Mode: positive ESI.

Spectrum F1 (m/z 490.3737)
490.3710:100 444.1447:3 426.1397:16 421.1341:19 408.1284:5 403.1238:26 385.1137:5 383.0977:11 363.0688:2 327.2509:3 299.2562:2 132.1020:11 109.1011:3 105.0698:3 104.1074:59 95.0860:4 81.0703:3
Fragments with one fitting formula: 132.1020 C6H14NO2+, 109.1011 C8H13+, 104.1074 C5H14NO+, 95.0860 C7H11+, 81.0703 C6H9+. Formula: undetermined. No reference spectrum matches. Observed at 10.3 min.

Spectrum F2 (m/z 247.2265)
159.1170:4 148.0874:5 124.0872:100 107.0707:42[C4H11O3+ (loss of C10H20)] 89.0603:74 85.1018:29[C6H13+ (loss of C8H18O3)]
Likely formula C14H30O3 ([M+H]+, ion C14H31O3+). Observed at 10.4 min.

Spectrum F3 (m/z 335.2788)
317.2113:47 264.2405:58 246.2298:45 236.1192:63 184.9420:85 145.1010:43[C11H13+ (loss of C7H26O5)] 133.1014:50[C10H13+] 121.1018:60[C9H13+] 119.0856:59[C9H11+] 109.1016:60[C8H13+] 109.0655:44[C7H9O+] 107.0859:61[C8H11+] 105.0702:40[C8H9+] 99.0445:41[C5H7O2+] 95.0861:100[C7H11+] 93.0703:39[C7H9+] 89.0602:58 81.0705:75[C6H9+]
Likely formula C18H38O5 ([M+H]+, ion C18H39O5+). Class: Organooxygen compounds. This scan alone may not settle the call. Observed at 10.4 min.
Structure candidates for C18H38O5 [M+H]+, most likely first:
- 2-[2-[2-(2-decoxyethoxy)ethoxy]ethoxy]ethanol, CCCCCCCCCCOCCOCCOCCOCCO: 0.16
- not listed: 0.84

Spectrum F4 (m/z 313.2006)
281.1532:38 263.2008:36 253.1592:47 249.1477:94 239.1441:40 135.0804:34[C9H11O+ (loss of C8H18O4)] 133.1013:49[C10H13+ (loss of C7H16O5)] 127.0756:85[C7H11O2+ (loss of C10H18O3)] 121.1016:37[C9H13+ (loss of C8H16O5)] 119.0859:58[C9H11+ (loss of C8H18O5)] 113.0602:88[C6H9O2+] 109.1015:91[C8H13+] 107.0859:55[C8H11+] 95.0861:100[C7H11+] 93.0702:34[C7H9+] 91.0549:39[C7H7+] 85.0655:34[C5H9O+] 81.0706:57[C6H9+]
Ion formula probably C17H29O5+. Class: Prenol lipids. Observed at 10.4 min.

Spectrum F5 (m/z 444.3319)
427.3056:26[C24H43O6+ (loss of NH3)] 399.2510:26 315.1802:100[C16H27O6+ (loss of C8H19N)] 299.1618:50 277.2161:16 233.1899:15[C16H25O+] 209.1173:17[C12H17O3+] 199.0731:64 177.1124:7 165.0911:42[C10H13O2+] 147.0805:11[C10H11O+] 143.0104:7 133.0861:46 121.0651:62[C8H9O+] 101.0966:15[C6H13O+] 93.0704:8[C7H9+] 89.0603:57 83.0861:13[C6H11+]
Tentatively CC(C)(C)CC(C)(C)c1ccc(OCCOCCOCCOCCOCCO)cc1 or a related isomer (C24H42O6, [M+NH4]+). Class: Benzene and substituted derivatives. Observed at 10.4 min.
Structure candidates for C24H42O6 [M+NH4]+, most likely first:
- CC(C)(C)CC(C)(C)c1ccc(OCCOCCOCCOCCOCCO)cc1: 0.35
- not listed: 0.65

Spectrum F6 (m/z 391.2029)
391.2024:16[precursor] 321.1250:36[C17H22O4P+ (loss of C5H10)] 251.0468:100[C12H12O4P+ (loss of C10H20)] 149.0234:25
Likely formula C22H31O4P ([M+H]+, ion C22H32O4P+). Observed at 10.4 min.
Structure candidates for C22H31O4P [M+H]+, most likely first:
- bis[4-(2-methylbutan-2-yl)phenyl] hydrogen phosphate, CCC(C)(C)c1ccc(OP(=O)(O)Oc2ccc(C(C)(C)CC)cc2)cc1: 0.11
- not listed: 0.89

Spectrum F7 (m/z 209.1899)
209.1898:100[precursor] 167.1429:31[C11H19O+ (loss of C3H6)] 166.1351:3 153.1272:24[C10H17O+ (loss of C4H8)] 149.1324:3[C11H17+ (loss of C3H8O)] 139.1116:4[C9H15O+ (loss of C5H10)] 135.1168:9[C10H15+ (loss of C4H10O)] 125.0961:16[C8H13O+ (loss of C6H12)] 123.0805:6[C8H11O+ (loss of C6H14)] 121.1013:3[C9H13+ (loss of C5H12O)] 111.1170:3[C8H15+ (loss of C6H10O)] 111.0807:18[C7H11O+ (loss of C7H14)] 109.1014:8[C8H13+ (loss of C6H12O)] 107.0858:5[C8H11+ (loss of C6H14O)] 97.0652:6[C6H9O+ (loss of C8H16)] 95.0859:13[C7H11+ (loss of C7H14O)] 83.0860:5[C6H11+ (loss of C8H14O)] 83.0496:10[C5H7O+ (loss of C9H18)]
Ion formula C14H25O+; adduct and structure open. Observed at 10.4 min.
Structure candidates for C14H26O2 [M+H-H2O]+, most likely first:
- 2,4,7,9-Tetramethyl-5-decyne-4,7-diol, CC(C)CC(C)(O)C#CC(C)(O)CC(C)C: 0.30
- not listed: 0.70

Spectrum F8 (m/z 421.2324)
421.2327:100[precursor] 321.1440:28[C12H27NaO6P+ (loss of C6H12O)] 237.1120:3 221.0552:10[C6H15NaO5P+] 209.1165:4 203.0447:5[C6H13NaO4P+] 146.9818:30[C2H5NaO4P+] 145.1012:4[C11H13+] 133.1012:3[C10H13+] 121.1013:3[C9H13+] 119.0857:3[C9H11+] 111.0811:3[C7H11O+] 109.1016:3[C8H13+] 107.0857:3[C8H11+] 105.0702:3[C8H9+] 95.0861:4[C7H11+] 93.0704:3[C7H9+] 81.0704:3[C6H9+]
Likely Tri(butoxyethyl)phosphate, CCCCOCCOP(=O)(OCCOCCCC)OCCOCCCC (C18H39O7P, [M+Na]+). Class: Organic phosphoric acids and derivatives. Observed at 10.4 min.
Structure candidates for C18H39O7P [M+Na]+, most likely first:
- Tri(butoxyethyl)phosphate, CCCCOCCOP(=O)(OCCOCCCC)OCCOCCCC: 0.82
- tris[2-(2-methylpropoxy)ethyl] phosphate, CC(C)COCCOP(=O)(OCCOCC(C)C)OCCOCC(C)C: 0.04
- not listed: 0.14

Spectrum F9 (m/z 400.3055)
359.1466:12 300.1656:31 299.1630:20 283.2632:93[C18H35O2+ (loss of C4H7NO3)] 271.1541:41[C14H23O5+ (loss of C8H19N)] 200.0766:42 199.0730:100 165.0912:21[C10H13O2+] 143.0109:21 133.0862:11 121.0650:33[C8H9O+] 101.0966:21[C6H13O+] 99.0446:15[C5H7O2+] 98.9845:23 95.0863:15[C7H11+] 89.0603:21 84.0895:12 83.0862:30[C6H11+]
Likely formula C22H38O5 ([M+NH4]+, ion C22H42NO5+). Class: Benzene and substituted derivatives. Observed at 10.4 min.
Structure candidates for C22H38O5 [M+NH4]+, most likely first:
- Triton X-45(n=4), CC(C)(C)CC(C)(C)c1ccc(OCCOCCOCCOCCO)cc1: 0.44
- not listed: 0.56

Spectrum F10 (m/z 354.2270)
319.1906:12[C19H27O4+ (loss of H2O + NH3)] 318.2401:5 263.0915:11 207.0289:5 149.0234:100[C8H5O3+]
Ion formula probably C19H32NO5+. Another ion of the same compound would help confirm this. Observed at 10.5 min.

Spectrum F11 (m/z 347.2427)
315.1921:17 233.1537:5[C15H21O2+ (loss of C3H14O4)] 143.1068:100[C8H15O2+] 115.0393:18[C5H7O3+]
Tentatively 2-[2-(2-hexanoyloxyethoxy)ethoxy]ethyl hexanoate, CCCCCC(=O)OCCOCCOCCOC(=O)CCCCC (C18H34O6, [M+H]+). Observed at 10.5 min.
Structure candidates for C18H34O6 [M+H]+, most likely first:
- 2-[2-(2-hexanoyloxyethoxy)ethoxy]ethyl hexanoate, CCCCCC(=O)OCCOCCOCCOC(=O)CCCCC: 0.70
- not listed: 0.30

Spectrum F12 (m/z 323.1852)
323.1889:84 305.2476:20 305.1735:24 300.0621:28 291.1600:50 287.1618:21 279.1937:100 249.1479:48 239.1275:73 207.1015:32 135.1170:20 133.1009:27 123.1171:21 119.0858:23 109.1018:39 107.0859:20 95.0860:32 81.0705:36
Precursor loses CH4O to 291.1600. Fragments with one fitting formula: 135.1170 C10H15+, 123.1171 C9H15+, 119.0858 C9H11+, 109.1018 C8H13+, 107.0859 C8H11+, 95.0860 C7H11+, 81.0705 C6H9+. Formula: undetermined. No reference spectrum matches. Observed at 10.5 min.

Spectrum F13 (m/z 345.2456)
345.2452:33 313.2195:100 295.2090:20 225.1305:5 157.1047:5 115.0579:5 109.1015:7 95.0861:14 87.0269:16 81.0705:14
Precursor loses CH4O to 313.2195. Candidate ion formulas, none certain: C19H37O3S+ (score 0.88, explains 86%). Assuming C19H37O3S+: fragments: 313.2195 C18H33O2S+, 295.2090 C18H31OS+, 157.1047 C9H17S+, 115.0579 C6H11S+, 109.1015 C8H13+, 95.0861 C7H11+, 87.0269 C4H7S+, 81.0705 C6H9+. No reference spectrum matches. Observed at 10.5 min.

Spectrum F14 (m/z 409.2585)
293.1744:21 237.1119:100[C13H17O4+ (loss of C10H20O2)] 219.1014:5[C13H15O3+ (loss of C10H22O3)] 209.1171:65[C12H17O3+] 191.1065:8[C12H15O2+] 181.0494:11[C9H9O4+] 153.0545:7[C8H9O3+]
Likely formula C23H36O6 ([M+H]+, ion C23H37O6+). Observed at 10.5 min.

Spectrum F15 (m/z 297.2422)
279.2320:58[C18H31O2+ (loss of H2O)] 267.1742:12 265.1224:12 261.2215:14[C18H29O+ (loss of 2 H2O)] 237.1104:42 209.1170:100 191.1067:13 153.0546:14 135.1170:16[C10H15+ (loss of C8H18O3)] 121.1015:20[C9H13+ (loss of C9H20O3)] 109.1015:23[C8H13+ (loss of C10H20O3)] 107.0859:17[C8H11+ (loss of C10H22O3)] 97.1019:12[C7H13+] 97.0652:12[C6H9O+] 95.0860:33[C7H11+] 95.0496:37[C6H7O+] 93.0703:13[C7H9+] 81.0705:27[C6H9+]
Ion formula C18H33O3+; adduct and structure open. Observed at 10.5 min.

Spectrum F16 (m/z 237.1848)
237.1851:100[precursor] 209.1168:18 191.1799:4[C14H23+ (loss of CH2O2)] 191.1068:8 181.1231:6[C11H17O2+ (loss of C4H8)] 163.0389:15 153.0547:4 149.0234:5 135.1172:5[C10H15+ (loss of C5H10O2)] 125.0601:5[C7H9O2+ (loss of C8H16)] 121.1017:7[C9H13+ (loss of C6H12O2)] 111.0446:5[C6H7O2+ (loss of C9H18)] 109.1016:8[C8H13+ (loss of C7H12O2)] 107.0859:6[C8H11+ (loss of C7H14O2)] 95.0862:6[C7H11+ (loss of C8H14O2)] 93.0703:4[C7H9+ (loss of C8H16O2)] 85.0290:4[C4H5O2+ (loss of C11H20)] 81.0706:6[C6H9+ (loss of C9H16O2)]
Ion formula C15H25O2+; adduct and structure open. Observed at 10.5 min.

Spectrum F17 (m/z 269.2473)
228.2309:23 209.1331:21 191.1795:25[C14H23+ (loss of C3H10O2)] 163.1478:22 149.1328:28 149.0598:23 137.1327:41[C10H17+ (loss of C7H16O2)] 135.1170:28[C10H15+ (loss of C7H18O2)] 127.1121:20[C8H15O+ (loss of C9H18O)] 123.1170:74[C9H15+ (loss of C8H18O2)] 121.1014:39[C9H13+ (loss of C8H20O2)] 109.1016:100[C8H13+ (loss of C9H20O2)] 107.0859:34[C8H11+ (loss of C9H22O2)] 97.1016:18[C7H13+ (loss of C10H20O2)] 95.0860:62[C7H11+ (loss of C10H22O2)] 93.0704:24[C7H9+ (loss of C10H24O2)] 83.0860:32[C6H11+ (loss of C11H22O2)] 81.0705:32[C6H9+ (loss of C11H24O2)]
Likely formula C17H32O2 ([M+H]+, ion C17H33O2+). Observed at 10.5 min.

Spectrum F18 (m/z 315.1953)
315.1956:100[precursor] 297.3344:28 297.1857:7[C20H25O2+ (loss of H2O)] 283.1699:6[C19H23O2+ (loss of CH4O)] 280.2350:8 259.1329:57[C16H19O3+ (loss of C4H8)] 255.1746:7[C18H23O+ (loss of C2H4O2)] 203.1069:10[C13H15O2+ (loss of C7H12O)] 203.0704:39[C12H11O3+ (loss of C8H16)] 171.1173:5[C13H15+ (loss of C7H12O3)] 157.1015:5[C12H13+ (loss of C8H14O3)] 145.1016:5[C11H13+ (loss of C9H14O3)] 133.1014:5[C10H13+ (loss of C10H14O3)] 109.1016:5[C8H13+] 107.0859:5[C8H11+] 95.0859:6[C7H11+] 91.0547:7[C7H7+] 81.0705:7[C6H9+]
Likely formula C20H26O3 ([M+H]+, ion C20H27O3+). Observed at 10.5 min.

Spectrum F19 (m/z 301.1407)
301.1414:100[precursor] 283.2052:5 283.1706:3 269.1536:7 241.1588:5 240.2323:3 227.1432:4[C16H19O+ (loss of H3NaO3)] 199.1115:3[C14H15O+ (loss of C2H7NaO3)] 171.1168:4[C13H15+ (loss of C3H7NaO4)] 159.1171:3[C12H15+ (loss of C4H7NaO4)] 157.1019:4[C12H13+ (loss of C4H9NaO4)] 145.1011:3[C11H13+ (loss of C5H9NaO4)] 133.1016:3[C10H13+ (loss of C6H9NaO4)] 121.1016:3[C9H13+ (loss of C7H9NaO4)] 109.1015:4[C8H13+ (loss of C8H9NaO4)] 107.0860:4[C8H11+ (loss of C8H11NaO4)] 95.0860:3[C7H11+] 81.0704:3[C6H9+]
Likely formula C16H22O4 ([M+Na]+, ion C16H22NaO4+). Observed at 10.6 min.

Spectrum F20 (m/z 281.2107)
281.2118:29[precursor] 249.1854:17[C16H25O2+ (loss of CH4O)] 249.1483:23 225.1479:16 207.1744:24[C14H23O+ (loss of C3H6O2)] 207.1384:18[C13H19O2+ (loss of C4H10O)] 193.1225:30[C12H17O2+ (loss of C5H12O)] 151.1115:19[C10H15O+ (loss of C7H14O2)] 151.0284:100 150.0268:88 149.0235:63 133.1013:26[C10H13+ (loss of C7H16O3)] 121.1014:16[C9H13+ (loss of C8H16O3)] 115.0393:26[C5H7O3+ (loss of C12H22)] 109.1015:19[C8H13+ (loss of C9H16O3)] 95.0859:26[C7H11+ (loss of C10H18O3)] 83.0862:14[C6H11+ (loss of C11H18O3)] 81.0706:23[C6H9+]
Ion formula probably C17H29O3+. Observed at 10.6 min.

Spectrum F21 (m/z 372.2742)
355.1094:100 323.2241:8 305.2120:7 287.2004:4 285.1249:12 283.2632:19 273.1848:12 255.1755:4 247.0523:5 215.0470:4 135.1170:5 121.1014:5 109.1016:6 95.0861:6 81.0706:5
Ion formula probably C20H38NO5+. Some main peaks are unassigned, so the spectrum may be mixed. Observed at 10.6 min.

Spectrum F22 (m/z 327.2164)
295.1906:95[C17H27O4+ (loss of CH4O)] 263.1641:100[C16H23O3+ (loss of C2H8O2)] 239.1275:11[C13H19O4+ (loss of C5H12O)] 235.1691:11[C15H23O2+ (loss of C3H8O3)] 207.1016:86 179.1066:27[C11H15O2+ (loss of C7H16O3)]
Ion formula probably C18H31O5+. Observed at 10.6 min.

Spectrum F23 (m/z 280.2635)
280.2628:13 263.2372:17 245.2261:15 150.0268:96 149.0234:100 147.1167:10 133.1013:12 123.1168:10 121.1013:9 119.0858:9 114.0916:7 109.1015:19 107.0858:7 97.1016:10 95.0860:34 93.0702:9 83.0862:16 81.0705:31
Ion formula probably C18H34NO+. Some main peaks are unassigned, so the spectrum may be mixed. Observed at 10.6 min.

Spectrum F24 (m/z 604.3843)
263.1634:37 219.1373:7 207.1010:45 177.1270:100[C12H17O+] 163.0750:12[C10H11O2+] 121.0647:20[C8H9O+] 87.0444:38[C4H7O2+]
Likely Cc1cc(CCC(=O)OCCOCCOCCOC(=O)CCc2cc(C)c(O)c(C(C)(C)C)c2)cc(C(C)(C)C)c1O (C34H50O8, [M+NH4]+). Observed at 10.6 min.
Structure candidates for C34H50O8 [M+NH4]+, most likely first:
- Cc1cc(CCC(=O)OCCOCCOCCOC(=O)CCc2cc(C)c(O)c(C(C)(C)C)c2)cc(C(C)(C)C)c1O: 0.85
- not listed: 0.15

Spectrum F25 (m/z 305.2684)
287.1660:6 151.0966:37[C6H15O4+ (loss of C11H22)] 133.0861:14 107.0707:11[C4H11O3+ (loss of C13H26O)] 89.0603:100 85.1018:25[C6H13+]
Tentatively 2-[2-(2-undecoxyethoxy)ethoxy]ethanol, CCCCCCCCCCCOCCOCCOCCO or a related isomer (C17H36O4, [M+H]+). Class: Organooxygen compounds. Observed at 10.6 min.
Structure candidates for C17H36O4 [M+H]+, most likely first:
- 2-[2-(2-undecoxyethoxy)ethoxy]ethanol, CCCCCCCCCCCOCCOCCOCCO: 0.70
- 2-[2-[2-(8-methyldecoxy)ethoxy]ethoxy]ethanol, CCC(C)CCCCCCCOCCOCCOCCO: 0.03
- not listed: 0.27

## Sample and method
Source given for the study: environmental samples
Mass spectrometer: Q Exactive
Preparation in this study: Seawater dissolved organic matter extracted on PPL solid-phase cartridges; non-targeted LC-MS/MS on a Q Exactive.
Extract: PPL solid-phase extraction
Material: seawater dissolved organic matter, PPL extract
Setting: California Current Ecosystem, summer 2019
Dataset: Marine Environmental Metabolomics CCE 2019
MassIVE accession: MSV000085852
